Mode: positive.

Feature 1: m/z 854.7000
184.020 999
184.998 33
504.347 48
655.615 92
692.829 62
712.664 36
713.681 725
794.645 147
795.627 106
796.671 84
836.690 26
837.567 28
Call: Precursor loses C3H9N to 795.627, C2H8NO4P to 713.681. Formula: undetermined. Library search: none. It comes off at 3589 s.

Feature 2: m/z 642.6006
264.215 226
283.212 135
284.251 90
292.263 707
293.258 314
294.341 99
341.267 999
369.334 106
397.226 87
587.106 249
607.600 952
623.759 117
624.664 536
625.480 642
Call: Best ion formula, uncertain: C39H80NO5+. It comes off at 3625 s.

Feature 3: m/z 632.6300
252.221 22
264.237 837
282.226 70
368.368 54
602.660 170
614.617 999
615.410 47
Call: Best ion formula, uncertain: C42H82NO2+. This scan alone may not settle the call. Much of the strong signal is not assigned to this ion. It comes off at 3631 s.

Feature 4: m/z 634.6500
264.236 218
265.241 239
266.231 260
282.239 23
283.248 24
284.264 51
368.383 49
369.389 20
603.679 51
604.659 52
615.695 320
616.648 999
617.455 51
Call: Likely inorganic or metal-containing ion. This scan alone may not settle the call. It comes off at 3650 s.

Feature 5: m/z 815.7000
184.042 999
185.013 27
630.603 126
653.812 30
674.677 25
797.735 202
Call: The ion is C47H96N2O6P+. This scan alone may not settle the call. It comes off at 3669 s.

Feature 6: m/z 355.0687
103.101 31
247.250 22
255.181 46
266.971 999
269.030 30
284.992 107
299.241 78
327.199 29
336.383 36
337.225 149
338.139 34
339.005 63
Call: Likely siloxane background ion. This scan alone may not settle the call. It comes off at 3675 s.

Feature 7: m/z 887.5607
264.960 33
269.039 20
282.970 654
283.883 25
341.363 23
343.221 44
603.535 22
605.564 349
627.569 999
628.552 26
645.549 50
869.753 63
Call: Tentatively the lipid PI 38:4 (C47H83O13P, [M+H]+). This scan alone may not settle the call. It comes off at 3689 s.
Assigned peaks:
- 627.569 C42H75O3+

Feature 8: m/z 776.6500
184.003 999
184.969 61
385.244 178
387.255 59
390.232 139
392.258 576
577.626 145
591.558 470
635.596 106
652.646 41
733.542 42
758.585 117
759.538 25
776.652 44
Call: Best ion formula, uncertain: C44H91NO7P+. This scan alone may not settle the call. It comes off at 3690 s.

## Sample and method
Organism or sample type: Homo sapiens
Mass spectrometer: LTQ Orbitrap Velos
Preparation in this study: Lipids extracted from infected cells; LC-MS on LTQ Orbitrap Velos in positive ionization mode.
Sample metadata: treatment: icSARS-CoV delta ORF6 mutant infection; dose: MOI 5; method: lipidomics, positive ionization, LTQ Orbitrap Velos; material: cells; time: 60 h post-infection; strain: 2B4
Title: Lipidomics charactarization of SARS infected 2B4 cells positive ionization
